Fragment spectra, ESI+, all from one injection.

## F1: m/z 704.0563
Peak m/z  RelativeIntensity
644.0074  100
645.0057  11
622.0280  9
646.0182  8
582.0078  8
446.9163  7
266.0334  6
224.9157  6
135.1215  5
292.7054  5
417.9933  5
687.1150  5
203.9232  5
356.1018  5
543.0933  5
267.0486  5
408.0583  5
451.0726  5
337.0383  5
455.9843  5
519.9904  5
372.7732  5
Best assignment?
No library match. Formula: undetermined. It comes off at 185 s.

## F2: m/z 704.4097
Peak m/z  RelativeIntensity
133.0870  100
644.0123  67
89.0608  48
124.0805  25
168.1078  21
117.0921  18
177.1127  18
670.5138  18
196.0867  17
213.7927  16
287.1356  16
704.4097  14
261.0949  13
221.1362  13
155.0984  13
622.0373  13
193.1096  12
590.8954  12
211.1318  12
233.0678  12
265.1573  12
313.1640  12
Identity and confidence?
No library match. Formula: undetermined. Small ions: 117.0921 C6H13O2+, 89.0608 C4H9O2+. Often a marker: 89.0608 (polyethylene glycol unit); isomers are possible. It comes off at 249 s.

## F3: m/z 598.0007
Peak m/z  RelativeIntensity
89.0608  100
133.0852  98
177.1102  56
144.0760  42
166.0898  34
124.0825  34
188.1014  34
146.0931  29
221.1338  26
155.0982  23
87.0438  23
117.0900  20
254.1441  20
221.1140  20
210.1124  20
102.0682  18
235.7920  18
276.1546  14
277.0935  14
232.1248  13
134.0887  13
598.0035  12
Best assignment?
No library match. Formula: undetermined. Small ions: 89.0608 C4H9O2+, 87.0438 C4H7O2+. Often a marker: 89.0608 (polyethylene glycol unit); isomers are possible. It comes off at 256 s.

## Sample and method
Organism: Homo sapiens
MS platform: impact
Clinical group: healthy
Time: day 12
Extract: ethanol-water (9:1)
Material: feces
Method: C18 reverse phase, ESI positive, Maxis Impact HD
Study: Malawi Legume Study
